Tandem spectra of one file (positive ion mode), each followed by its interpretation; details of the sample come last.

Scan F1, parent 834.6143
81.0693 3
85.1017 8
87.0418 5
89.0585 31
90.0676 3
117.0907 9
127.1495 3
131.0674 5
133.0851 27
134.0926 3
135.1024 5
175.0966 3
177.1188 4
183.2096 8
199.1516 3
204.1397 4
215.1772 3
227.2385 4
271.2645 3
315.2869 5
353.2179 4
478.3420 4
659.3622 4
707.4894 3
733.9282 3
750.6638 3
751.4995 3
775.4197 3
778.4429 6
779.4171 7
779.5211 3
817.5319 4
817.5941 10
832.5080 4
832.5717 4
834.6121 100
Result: Best ion formula, uncertain: C41H88NO15+. A better scan would help confirm this. Eluted at 6.8 min.

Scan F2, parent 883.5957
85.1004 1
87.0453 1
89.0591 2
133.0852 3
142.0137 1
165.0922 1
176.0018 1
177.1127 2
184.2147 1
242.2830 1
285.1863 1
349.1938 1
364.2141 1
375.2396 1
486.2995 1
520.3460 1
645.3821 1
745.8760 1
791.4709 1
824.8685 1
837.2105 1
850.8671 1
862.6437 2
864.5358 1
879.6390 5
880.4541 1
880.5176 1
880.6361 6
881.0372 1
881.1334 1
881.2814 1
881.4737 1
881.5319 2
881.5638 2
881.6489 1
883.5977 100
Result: Best ion formula, uncertain: C43H88NaO16+. This ion alone may not settle the call. Eluted at 6.8 min.

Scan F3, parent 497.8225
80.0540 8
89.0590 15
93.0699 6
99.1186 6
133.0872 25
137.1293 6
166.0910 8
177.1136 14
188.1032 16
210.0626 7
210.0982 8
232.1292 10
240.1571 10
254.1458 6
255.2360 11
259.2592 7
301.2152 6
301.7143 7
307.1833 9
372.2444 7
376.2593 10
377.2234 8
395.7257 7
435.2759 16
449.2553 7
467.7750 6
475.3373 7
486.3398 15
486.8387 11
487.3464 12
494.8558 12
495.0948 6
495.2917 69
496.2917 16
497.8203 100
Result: Fragments with one fitting formula: 93.0699 C7H9+, 89.0590 C4H9O2+. Commonly read as 89.0590 (polyethylene glycol unit), though other structures fit. No confident formula. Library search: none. Eluted at 6.8 min.

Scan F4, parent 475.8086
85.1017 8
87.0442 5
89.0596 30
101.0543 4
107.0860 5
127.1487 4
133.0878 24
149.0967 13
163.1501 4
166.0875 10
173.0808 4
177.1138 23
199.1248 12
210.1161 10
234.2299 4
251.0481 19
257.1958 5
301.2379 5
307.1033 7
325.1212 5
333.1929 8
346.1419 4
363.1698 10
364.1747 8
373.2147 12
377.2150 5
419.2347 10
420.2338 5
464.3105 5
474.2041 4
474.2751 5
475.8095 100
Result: Fragments with one fitting formula: 149.0967 C10H13O+, 127.1487 C9H19+, 107.0860 C8H11+, 89.0596 C4H9O2+, 87.0442 C4H7O2+, 85.1017 C6H13+. Commonly read as 89.0596 (polyethylene glycol unit), though other structures fit. No confident formula. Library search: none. Eluted at 6.8 min.

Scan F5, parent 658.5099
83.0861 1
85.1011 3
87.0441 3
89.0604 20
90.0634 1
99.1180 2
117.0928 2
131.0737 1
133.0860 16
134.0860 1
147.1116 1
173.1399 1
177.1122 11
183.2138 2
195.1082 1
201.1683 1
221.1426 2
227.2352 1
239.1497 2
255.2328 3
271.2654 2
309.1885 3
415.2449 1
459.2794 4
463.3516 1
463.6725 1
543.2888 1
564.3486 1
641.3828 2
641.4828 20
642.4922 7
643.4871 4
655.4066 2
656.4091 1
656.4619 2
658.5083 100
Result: [M+NH4]+ of C33H68O11; a weak lead is C13-Alcohol-10-ethoxylate, CCCCCCCCCCCCCOCCOCCOCCOCCOCCOCCOCCOCCOCCOCCO or something close to it. Likely class: Organooxygen compounds. Eluted at 6.8 min.
Annotated peaks: m/z 83.0861 C6H11+ | m/z 85.1011 C6H13+ | m/z 87.0441 C4H7O2+ | m/z 89.0604 C4H9O2+ | m/z 133.0860 C6H13O3+ | m/z 177.1122 C8H17O4+ | m/z 227.2352 C15H31O+ | m/z 239.1497 C10H23O6+ | m/z 255.2328 C16H31O2+ | m/z 309.1885 C14H29O7+ | m/z 459.2794 C20H43O11+ | m/z 641.4828 C33H69O11+ | m/z 658.5083 C33H72NO11+ precursor
Candidates for C33H68O11 [M+NH4]+, with the chance of each: C13-Alcohol-10-ethoxylate, CCCCCCCCCCCCCOCCOCCOCCOCCOCCOCCOCCOCCOCCOCCO: 0.40 | CC(C)CCCCCCCCCCOCCOCCOCCOCCOCCOCCOCCOCCOCCOCCO: 0.07 | not listed: 0.53

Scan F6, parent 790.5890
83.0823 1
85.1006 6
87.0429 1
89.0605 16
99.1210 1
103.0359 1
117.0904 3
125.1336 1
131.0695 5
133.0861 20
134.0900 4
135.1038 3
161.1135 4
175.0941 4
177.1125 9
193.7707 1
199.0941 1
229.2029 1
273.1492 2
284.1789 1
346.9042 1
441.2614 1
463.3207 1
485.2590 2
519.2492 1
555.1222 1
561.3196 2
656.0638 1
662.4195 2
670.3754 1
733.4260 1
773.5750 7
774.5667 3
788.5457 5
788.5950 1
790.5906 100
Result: Likely formula C39H80O14 ([M+NH4]+, ion C39H84NO14+). Likely class: Organooxygen compounds. Eluted at 6.8 min.
Annotated peaks: m/z 85.1006 C6H13+ | m/z 87.0429 C4H7O2+ | m/z 89.0605 C4H9O2+ | m/z 117.0904 C6H13O2+ | m/z 131.0695 C6H11O3+ | m/z 133.0861 C6H13O3+ | m/z 177.1125 C8H17O4+ | m/z 273.1492 C17H21O3+ | m/z 790.5906 C39H84NO14+ precursor
Candidates for C39H80O14 [M+NH4]+, with the chance of each: CCCCCCCCCCCCCOCCOCCOCCOCCOCCOCCOCCOCCOCCOCCOCCOCCOCCO: 0.37 | CC(C)CCCCCCCCCCOCCOCCOCCOCCOCCOCCOCCOCCOCCOCCOCCOCCOCCO: 0.06 | not listed: 0.57

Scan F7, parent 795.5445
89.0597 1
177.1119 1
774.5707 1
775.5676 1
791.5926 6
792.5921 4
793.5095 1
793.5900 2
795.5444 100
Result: Best ion formula, uncertain: C39H80NaO14+. This ion alone may not settle the call. Eluted at 6.8 min.

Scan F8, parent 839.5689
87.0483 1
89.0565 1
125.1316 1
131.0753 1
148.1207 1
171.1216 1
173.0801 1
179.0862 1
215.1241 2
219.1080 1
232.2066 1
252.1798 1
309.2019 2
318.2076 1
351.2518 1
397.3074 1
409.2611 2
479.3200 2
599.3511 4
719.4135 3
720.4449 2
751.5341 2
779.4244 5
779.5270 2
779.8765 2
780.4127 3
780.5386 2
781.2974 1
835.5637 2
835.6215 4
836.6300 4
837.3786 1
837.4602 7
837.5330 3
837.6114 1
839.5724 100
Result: Best ion formula, uncertain: C41H84NaO15+. This ion alone may not settle the call. Eluted at 6.8 min.

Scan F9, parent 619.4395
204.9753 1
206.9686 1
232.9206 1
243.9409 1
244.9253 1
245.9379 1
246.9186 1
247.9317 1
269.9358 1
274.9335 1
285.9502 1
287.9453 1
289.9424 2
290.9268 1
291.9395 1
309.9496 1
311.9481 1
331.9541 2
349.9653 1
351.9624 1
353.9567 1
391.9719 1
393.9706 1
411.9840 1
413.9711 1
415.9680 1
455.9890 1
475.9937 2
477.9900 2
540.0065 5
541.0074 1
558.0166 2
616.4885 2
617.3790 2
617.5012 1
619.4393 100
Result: Best ion formula, uncertain: C31H64NaO10+. This ion alone may not settle the call. Eluted at 6.9 min.

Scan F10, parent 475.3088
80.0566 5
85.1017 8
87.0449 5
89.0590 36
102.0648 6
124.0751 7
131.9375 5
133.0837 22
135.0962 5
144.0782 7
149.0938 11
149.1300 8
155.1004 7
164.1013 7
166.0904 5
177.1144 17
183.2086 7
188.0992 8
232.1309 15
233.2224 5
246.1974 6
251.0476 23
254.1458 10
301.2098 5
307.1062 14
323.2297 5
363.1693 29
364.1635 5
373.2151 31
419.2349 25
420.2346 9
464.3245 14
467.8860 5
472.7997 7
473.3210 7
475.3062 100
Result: Fragments with one fitting formula: 89.0590 C4H9O2+, 85.1017 C6H13+. Commonly read as 89.0590 (polyethylene glycol unit), though other structures fit. No confident formula. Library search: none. Eluted at 6.7 min.

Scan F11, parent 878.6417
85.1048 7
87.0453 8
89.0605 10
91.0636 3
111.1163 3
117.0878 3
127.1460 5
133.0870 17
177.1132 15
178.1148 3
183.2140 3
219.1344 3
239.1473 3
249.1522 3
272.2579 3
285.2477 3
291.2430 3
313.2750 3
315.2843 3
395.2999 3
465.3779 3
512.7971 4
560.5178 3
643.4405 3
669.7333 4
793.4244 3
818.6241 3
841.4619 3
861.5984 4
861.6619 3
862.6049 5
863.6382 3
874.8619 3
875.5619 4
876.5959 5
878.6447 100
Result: Best ion formula, uncertain: C43H92NO16+. A better scan would help confirm this. Eluted at 6.8 min.

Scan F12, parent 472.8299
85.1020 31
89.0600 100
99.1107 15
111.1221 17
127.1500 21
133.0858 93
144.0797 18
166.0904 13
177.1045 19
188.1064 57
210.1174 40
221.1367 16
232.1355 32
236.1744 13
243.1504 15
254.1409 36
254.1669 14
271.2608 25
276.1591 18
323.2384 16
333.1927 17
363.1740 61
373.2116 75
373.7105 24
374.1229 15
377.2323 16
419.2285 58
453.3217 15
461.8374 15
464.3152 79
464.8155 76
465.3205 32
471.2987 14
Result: Fragments with one fitting formula: 144.0797 C10H10N+, 133.0858 C6H13O3+, 89.0600 C4H9O2+. Commonly read as 133.0858 (polyethylene glycol unit), 89.0600 (polyethylene glycol unit), though other structures fit. No confident formula. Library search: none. Eluted at 6.8 min.

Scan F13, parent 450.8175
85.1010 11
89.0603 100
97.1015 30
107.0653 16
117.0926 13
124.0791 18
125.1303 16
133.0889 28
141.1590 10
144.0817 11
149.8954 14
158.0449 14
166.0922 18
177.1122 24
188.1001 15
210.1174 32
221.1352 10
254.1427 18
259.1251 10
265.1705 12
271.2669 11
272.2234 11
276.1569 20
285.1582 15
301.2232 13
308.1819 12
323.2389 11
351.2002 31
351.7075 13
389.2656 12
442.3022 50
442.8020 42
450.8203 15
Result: Fragments with one fitting formula: 97.1015 C7H13+, 89.0603 C4H9O2+, 85.1010 C6H13+. Commonly read as 89.0603 (polyethylene glycol unit), though other structures fit. No confident formula. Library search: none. Eluted at 6.8 min.

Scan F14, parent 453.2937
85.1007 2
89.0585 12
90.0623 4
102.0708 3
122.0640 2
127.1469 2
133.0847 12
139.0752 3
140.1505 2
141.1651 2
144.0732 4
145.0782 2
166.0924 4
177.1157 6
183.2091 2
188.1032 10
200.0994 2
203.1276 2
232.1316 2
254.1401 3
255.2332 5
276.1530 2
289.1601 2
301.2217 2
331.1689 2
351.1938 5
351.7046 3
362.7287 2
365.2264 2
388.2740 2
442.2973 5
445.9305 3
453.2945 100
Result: Fragments with one fitting formula: 127.1469 C9H19+, 85.1007 C6H13+. No confident formula. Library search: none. Eluted at 6.8 min.

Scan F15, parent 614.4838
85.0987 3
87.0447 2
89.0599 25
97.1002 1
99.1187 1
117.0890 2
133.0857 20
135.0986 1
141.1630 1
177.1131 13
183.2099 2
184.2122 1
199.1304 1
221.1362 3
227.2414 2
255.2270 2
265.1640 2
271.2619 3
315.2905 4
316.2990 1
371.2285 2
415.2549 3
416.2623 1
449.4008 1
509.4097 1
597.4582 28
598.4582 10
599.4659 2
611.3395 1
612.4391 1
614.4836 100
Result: [M+NH4]+ of C31H64O10; a weak lead is CCCCCCCCCCCCCOCCOCCOCCOCCOCCOCCOCCOCCOCCO or something close to it. Likely class: Organooxygen compounds. Eluted at 6.9 min.
Annotated peaks: m/z 87.0447 C4H7O2+ | m/z 89.0599 C4H9O2+ | m/z 97.1002 C7H13+ | m/z 133.0857 C6H13O3+ | m/z 141.1630 C10H21+ | m/z 183.2099 C13H27+ | m/z 265.1640 C12H25O6+ | m/z 271.2619 C17H35O2+ | m/z 315.2905 C19H39O3+ | m/z 371.2285 C16H35O9+ | m/z 415.2549 C18H39O10+ | m/z 449.4008 C29H53O3+ | m/z 597.4582 C31H65O10+ | m/z 614.4836 C31H68NO10+ precursor
Candidates for C31H64O10 [M+NH4]+, with the chance of each: CCCCCCCCCCCCCOCCOCCOCCOCCOCCOCCOCCOCCOCCO: 0.37 | CC(C)CCCCCCCCCCOCCOCCOCCOCCOCCOCCOCCOCCOCCO: 0.06 | CCCCCCCCCCC(C)COCCOCCOCCOCCOCCOCCOCCOCCOCCO: 0.04 | not listed: 0.53

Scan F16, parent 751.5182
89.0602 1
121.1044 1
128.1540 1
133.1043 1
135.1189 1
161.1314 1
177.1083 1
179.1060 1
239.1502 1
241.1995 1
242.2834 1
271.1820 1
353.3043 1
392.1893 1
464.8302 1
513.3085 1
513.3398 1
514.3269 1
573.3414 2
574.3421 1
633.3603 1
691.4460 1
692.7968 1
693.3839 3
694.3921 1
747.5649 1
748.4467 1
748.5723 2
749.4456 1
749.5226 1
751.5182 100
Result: The ion is C37H76NaO13+. This ion alone may not settle the call. Eluted at 6.8 min.

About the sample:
Sample origin: Homo sapiens
Mass spectrometer: maXis impact HD
Study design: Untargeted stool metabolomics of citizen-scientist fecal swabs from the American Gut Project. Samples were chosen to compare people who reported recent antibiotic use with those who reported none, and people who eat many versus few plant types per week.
Material: stool (fecal swab)
Method: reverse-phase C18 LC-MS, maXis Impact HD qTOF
Extract: 90% ethanol-water
Project: American Gut Phase 1 - Metabolomics
Keywords: human, stool, fecal, metabolome
